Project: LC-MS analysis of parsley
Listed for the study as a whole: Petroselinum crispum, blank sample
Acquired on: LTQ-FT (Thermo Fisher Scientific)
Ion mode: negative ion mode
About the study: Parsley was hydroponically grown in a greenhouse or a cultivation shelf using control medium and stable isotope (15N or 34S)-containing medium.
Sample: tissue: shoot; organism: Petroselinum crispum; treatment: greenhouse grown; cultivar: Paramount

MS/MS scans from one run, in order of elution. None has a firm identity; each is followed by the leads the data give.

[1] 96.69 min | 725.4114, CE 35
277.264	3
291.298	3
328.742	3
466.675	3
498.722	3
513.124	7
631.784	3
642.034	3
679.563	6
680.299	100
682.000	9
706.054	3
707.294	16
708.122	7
Best ion formula, uncertain: C38H61O13-. Some main peaks are unassigned, so the spectrum may be mixed.

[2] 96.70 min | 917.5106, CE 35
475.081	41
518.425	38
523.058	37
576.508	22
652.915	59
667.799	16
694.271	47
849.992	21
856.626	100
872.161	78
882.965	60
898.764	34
Best ion formula, uncertain: C46H77O18-. This scan alone may not settle the call. Some main peaks are unassigned, so the spectrum may be mixed.

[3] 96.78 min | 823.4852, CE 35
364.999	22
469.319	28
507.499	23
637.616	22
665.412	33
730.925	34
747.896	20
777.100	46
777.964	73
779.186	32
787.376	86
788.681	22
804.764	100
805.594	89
Best ion formula, uncertain: C44H71O14-. Some main peaks are unassigned, so the spectrum may be mixed.

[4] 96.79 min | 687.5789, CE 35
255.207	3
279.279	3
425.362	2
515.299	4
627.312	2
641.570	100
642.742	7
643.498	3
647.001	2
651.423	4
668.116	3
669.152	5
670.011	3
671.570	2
Best ion formula, uncertain: C40H79O8-.

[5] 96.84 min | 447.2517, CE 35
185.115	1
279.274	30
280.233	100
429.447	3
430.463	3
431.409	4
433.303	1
Tentative formulas, best first: C22H40O7P- 0.23.

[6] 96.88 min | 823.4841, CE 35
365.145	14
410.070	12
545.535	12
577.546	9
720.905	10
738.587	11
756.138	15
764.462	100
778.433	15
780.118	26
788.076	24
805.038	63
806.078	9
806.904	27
Best ion formula, uncertain: C44H71O14-. Some main peaks are unassigned, so the spectrum may be mixed.

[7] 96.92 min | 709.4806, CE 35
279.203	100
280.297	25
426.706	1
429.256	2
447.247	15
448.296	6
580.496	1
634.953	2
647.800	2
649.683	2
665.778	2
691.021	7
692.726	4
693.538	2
Best ion formula, uncertain: C40H70O8P-. This scan alone may not settle the call. Some main peaks are unassigned, so the spectrum may be mixed.

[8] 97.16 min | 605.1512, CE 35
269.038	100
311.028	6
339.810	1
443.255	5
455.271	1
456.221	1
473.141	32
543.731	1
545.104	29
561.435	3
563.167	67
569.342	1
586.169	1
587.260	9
Best ion formula, uncertain: C28H29O15-. This scan alone may not settle the call.

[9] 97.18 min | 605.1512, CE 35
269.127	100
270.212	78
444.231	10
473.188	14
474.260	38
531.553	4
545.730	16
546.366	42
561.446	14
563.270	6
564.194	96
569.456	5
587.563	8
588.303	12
Best ion formula, uncertain: C28H29O15-. This scan alone may not settle the call. Some main peaks are unassigned, so the spectrum may be mixed.

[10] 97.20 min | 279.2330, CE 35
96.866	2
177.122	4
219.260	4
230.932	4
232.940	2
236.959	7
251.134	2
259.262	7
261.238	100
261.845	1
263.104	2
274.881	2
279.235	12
Best ion formula, uncertain: C18H31O2-. Some main peaks are unassigned, so the spectrum may be mixed.

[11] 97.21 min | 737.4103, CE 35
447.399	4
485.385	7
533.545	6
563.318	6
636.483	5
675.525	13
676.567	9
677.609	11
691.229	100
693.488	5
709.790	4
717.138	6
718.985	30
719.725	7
Best ion formula, uncertain: C39H61O13-. Some main peaks are unassigned, so the spectrum may be mixed. The spectrum may be mixed.

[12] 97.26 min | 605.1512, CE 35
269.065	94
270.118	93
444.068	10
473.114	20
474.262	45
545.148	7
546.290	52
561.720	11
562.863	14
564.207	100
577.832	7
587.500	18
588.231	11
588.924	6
Best ion formula, uncertain: C28H29O15-. This scan alone may not settle the call. Some main peaks are unassigned, so the spectrum may be mixed.

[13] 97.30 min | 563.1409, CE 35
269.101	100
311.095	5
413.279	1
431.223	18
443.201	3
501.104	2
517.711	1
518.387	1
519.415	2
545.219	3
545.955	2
Ion formula C26H27O14-; adduct and structure open. This scan alone may not settle the call. The spectrum may be mixed.

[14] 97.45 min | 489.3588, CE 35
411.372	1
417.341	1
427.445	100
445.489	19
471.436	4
Best ion formula, uncertain: C30H49O5-. This scan alone may not settle the call. Some main peaks are unassigned, so the spectrum may be mixed.

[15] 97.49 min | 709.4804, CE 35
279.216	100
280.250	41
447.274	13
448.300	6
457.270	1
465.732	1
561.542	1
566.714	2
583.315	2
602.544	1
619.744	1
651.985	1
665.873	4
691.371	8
Best ion formula, uncertain: C40H70O8P-. This scan alone may not settle the call.

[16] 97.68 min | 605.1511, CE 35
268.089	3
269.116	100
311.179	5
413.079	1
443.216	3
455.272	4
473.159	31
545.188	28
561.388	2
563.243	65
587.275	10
Best ion formula, uncertain: C28H29O15-. This scan alone may not settle the call. Some main peaks are unassigned, so the spectrum may be mixed.

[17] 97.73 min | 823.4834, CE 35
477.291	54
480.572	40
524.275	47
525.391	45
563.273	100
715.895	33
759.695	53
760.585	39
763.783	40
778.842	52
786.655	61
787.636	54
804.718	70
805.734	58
Best ion formula, uncertain: C44H71O14-. Some main peaks are unassigned, so the spectrum may be mixed.

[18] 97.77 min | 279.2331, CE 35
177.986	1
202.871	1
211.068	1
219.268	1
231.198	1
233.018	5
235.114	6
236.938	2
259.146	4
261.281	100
Best ion formula, uncertain: C18H31O2-. Some main peaks are unassigned, so the spectrum may be mixed.

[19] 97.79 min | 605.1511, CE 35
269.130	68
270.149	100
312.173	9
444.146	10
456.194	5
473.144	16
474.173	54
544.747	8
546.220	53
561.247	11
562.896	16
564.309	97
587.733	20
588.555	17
Best ion formula, uncertain: C28H29O15-. This scan alone may not settle the call. Some main peaks are unassigned, so the spectrum may be mixed.

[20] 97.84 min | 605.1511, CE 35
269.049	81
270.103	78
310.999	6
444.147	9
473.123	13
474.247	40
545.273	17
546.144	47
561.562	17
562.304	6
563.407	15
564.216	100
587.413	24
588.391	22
Best ion formula, uncertain: C28H29O15-. Some main peaks are unassigned, so the spectrum may be mixed.

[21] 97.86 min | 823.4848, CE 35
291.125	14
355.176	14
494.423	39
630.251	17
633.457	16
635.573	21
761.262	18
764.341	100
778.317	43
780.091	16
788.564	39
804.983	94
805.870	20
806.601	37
Best ion formula, uncertain: C44H71O14-. Some main peaks are unassigned, so the spectrum may be mixed.

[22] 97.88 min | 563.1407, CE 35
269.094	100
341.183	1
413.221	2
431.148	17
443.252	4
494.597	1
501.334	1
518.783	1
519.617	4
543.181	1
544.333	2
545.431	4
Ion formula C26H27O14-; adduct and structure open. This scan alone may not settle the call. Some main peaks are unassigned, so the spectrum may be mixed. The spectrum may be mixed.

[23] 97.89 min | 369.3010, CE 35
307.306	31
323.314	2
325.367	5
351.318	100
C22H41O4-; most likely C22H42O4 as [M-H]-. No structure assigned. Some main peaks are unassigned, so the spectrum may be mixed.

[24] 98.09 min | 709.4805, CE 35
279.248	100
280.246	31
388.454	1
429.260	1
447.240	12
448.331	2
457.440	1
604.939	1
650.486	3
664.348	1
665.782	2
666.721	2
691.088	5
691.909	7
Ion formula C40H70O8P-; adduct and structure open. This scan alone may not settle the call.

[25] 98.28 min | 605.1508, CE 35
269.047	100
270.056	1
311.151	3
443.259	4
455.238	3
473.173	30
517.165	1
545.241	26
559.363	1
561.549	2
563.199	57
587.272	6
Best ion formula, uncertain: C28H29O15-. This scan alone may not settle the call. Some main peaks are unassigned, so the spectrum may be mixed.

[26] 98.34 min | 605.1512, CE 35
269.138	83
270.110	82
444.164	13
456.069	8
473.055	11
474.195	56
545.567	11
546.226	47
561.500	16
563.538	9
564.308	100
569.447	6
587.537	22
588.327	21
Best ion formula, uncertain: C28H29O15-. This scan alone may not settle the call. Some main peaks are unassigned, so the spectrum may be mixed.

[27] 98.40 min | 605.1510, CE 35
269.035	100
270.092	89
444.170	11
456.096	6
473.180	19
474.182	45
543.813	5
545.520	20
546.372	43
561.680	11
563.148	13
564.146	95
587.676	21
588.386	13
Best ion formula, uncertain: C28H29O15-. This scan alone may not settle the call. Some main peaks are unassigned, so the spectrum may be mixed.

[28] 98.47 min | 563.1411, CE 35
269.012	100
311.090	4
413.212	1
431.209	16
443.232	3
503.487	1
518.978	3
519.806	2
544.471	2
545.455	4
Ion formula C26H27O14-; adduct and structure open. This scan alone may not settle the call.

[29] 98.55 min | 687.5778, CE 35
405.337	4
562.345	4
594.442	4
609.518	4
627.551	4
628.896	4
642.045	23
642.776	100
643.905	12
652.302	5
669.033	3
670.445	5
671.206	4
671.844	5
Best ion formula, uncertain: C40H79O8-. Some main peaks are unassigned, so the spectrum may be mixed.
